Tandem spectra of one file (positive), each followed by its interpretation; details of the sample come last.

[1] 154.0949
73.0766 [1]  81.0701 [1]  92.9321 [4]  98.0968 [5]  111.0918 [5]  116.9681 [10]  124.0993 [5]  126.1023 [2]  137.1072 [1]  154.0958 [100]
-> Ion formula C5H13N3NaO+; adduct and structure open. Another ion of the same compound would help confirm this. RT = 21.5 min

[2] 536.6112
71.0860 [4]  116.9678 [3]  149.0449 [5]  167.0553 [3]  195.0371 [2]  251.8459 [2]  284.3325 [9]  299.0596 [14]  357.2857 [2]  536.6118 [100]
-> Ion formula probably C37H78N+. RT = 21.3 min

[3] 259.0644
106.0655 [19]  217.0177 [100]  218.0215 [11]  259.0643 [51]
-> Tentative formulas, best first: C12H11N4OS+ (66% of fragment height). The first would be C12H10N4OS as [M+H]+. If C12H11N4OS+: fragment formulas: 217.0177 C9H5N4OS+, 106.0655 C7H8N+. Losses from the precursor: C3H6 to 217.0177. RT = 21.4 min

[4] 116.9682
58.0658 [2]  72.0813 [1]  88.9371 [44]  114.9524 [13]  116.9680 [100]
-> Likely inorganic or metal-containing ion. RT = 21.3 min

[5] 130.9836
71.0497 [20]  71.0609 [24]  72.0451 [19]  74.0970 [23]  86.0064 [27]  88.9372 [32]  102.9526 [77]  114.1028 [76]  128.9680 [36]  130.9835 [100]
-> Losses from the precursor: C2H4 to 102.9526, C3H6 to 88.9372. RT = 21.4 min

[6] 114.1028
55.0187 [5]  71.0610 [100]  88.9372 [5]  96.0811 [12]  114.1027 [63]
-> Ion C5H12N3+, likely [M+H]+ of C5H11N3; structure open. RT = 21.4 min.
Fragment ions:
  71.0610: C3H7N2+ (C2H5N lost)
  114.1027: C5H12N3+ (precursor)

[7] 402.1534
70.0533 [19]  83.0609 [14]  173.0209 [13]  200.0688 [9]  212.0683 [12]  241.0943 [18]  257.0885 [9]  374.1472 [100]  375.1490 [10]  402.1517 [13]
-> Fragments with one fitting formula: 83.0609 C4H7N2+. RT = 21.5 min

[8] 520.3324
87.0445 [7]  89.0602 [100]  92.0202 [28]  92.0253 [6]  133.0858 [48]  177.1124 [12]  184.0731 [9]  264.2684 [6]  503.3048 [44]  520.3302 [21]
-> [M+NH4]+ of C22H46O12; best candidate, uncertain: undecaethylene glycol, OCCOCCOCCOCCOCCOCCOCCOCCOCCOCCOCCO. RT = 21.5 min.
Possible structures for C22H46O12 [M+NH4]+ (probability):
  undecaethylene glycol, OCCOCCOCCOCCOCCOCCOCCOCCOCCOCCOCCO (60%)
  other (40%)
Fragment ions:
  87.0445: C4H7O2+
  89.0602: C4H9O2+
  133.0858: C6H13O3+
  177.1124: C8H17O4+
  264.2684: C18H34N+
  520.3302: C22H50NO12+ (precursor)

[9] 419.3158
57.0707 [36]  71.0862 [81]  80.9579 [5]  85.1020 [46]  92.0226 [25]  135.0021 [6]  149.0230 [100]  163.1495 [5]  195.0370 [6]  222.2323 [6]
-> Ion C26H43O4+, likely [M+H]+ of C26H42O4; structure open. RT = 21.3 min.
Possible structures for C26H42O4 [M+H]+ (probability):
  Diisononyl phthalate, CC(C)CCCCCCOC(=O)c1ccccc1C(=O)OCCCCCCC(C)C (30%)
  Bis(3,5,5-trimethylhexyl) phthalate, CC(CCOC(=O)c1ccccc1C(=O)OCCC(C)CC(C)(C)C)CC(C)(C)C (5%)
  bis(2,4-dimethylheptyl) benzene-1,2-dicarboxylate, CCCC(C)CC(C)COC(=O)c1ccccc1C(=O)OCC(C)CC(C)CCC (3%)
  other (62%)
Fragment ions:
  57.0707: C4H9+
  71.0862: C5H11+
  85.1020: C6H13+
  149.0230: C8H5O3+
  163.1495: C12H19+

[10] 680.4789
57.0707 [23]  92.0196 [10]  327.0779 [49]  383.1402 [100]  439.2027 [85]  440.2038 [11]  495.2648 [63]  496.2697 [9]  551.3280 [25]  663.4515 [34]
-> Ion formula probably C42H67NO4P+. RT = 21.4 min

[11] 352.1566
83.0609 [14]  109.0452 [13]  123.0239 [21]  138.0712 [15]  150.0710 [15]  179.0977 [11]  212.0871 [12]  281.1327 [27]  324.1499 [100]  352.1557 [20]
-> Fragments with one fitting formula: 83.0609 C4H7N2+. RT = 21.5 min

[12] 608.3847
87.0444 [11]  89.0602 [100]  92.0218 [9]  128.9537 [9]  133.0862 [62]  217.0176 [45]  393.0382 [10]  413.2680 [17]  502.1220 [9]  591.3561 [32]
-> Likely HO-PEG13-OH, OCCOCCOCCOCCOCCOCCOCCOCCOCCOCCOCCOCCOCCO or a close isomer (C26H54O14, [M+NH4]+). RT = 21.5 min.
Possible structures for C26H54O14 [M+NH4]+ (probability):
  HO-PEG13-OH, OCCOCCOCCOCCOCCOCCOCCOCCOCCOCCOCCOCCOCCO (35%)
  other (65%)
Fragment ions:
  87.0444: C4H7O2+
  89.0602: C4H9O2+
  133.0862: C6H13O3+

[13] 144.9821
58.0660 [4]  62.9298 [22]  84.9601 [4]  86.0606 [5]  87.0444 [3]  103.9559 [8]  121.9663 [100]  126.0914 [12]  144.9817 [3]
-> Likely inorganic or metal-containing ion. A better scan would help confirm this. RT = 21.6 min

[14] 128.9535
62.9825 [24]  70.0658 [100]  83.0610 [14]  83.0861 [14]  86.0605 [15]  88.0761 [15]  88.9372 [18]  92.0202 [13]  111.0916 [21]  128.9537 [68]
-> Unassigned. RT = 21.5 min

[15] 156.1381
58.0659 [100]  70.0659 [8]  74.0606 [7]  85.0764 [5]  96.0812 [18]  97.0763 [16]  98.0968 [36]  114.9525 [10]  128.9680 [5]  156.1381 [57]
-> [M+H]+ of C9H17NO; best candidate, uncertain: Triacetonamine, CC1(C)CC(=O)CC(C)(C)N1. RT = 21.4 min.
Possible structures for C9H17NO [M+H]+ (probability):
  Triacetonamine, CC1(C)CC(=O)CC(C)(C)N1 (64%)
  other (36%)
Fragment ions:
  58.0659: C3H8N+ (C6H10O lost)
  70.0659: C4H8N+ (C5H10O lost)
  74.0606: C3H8NO+ (C6H10 lost)
  96.0812: C6H10N+ (C3H8O lost)
  98.0968: C6H12N+ (C3H6O lost)
  156.1381: C9H18NO+ (precursor)

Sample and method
Organism or sample type: Homo sapiens
Acquired on: Q-Exactive MS
Study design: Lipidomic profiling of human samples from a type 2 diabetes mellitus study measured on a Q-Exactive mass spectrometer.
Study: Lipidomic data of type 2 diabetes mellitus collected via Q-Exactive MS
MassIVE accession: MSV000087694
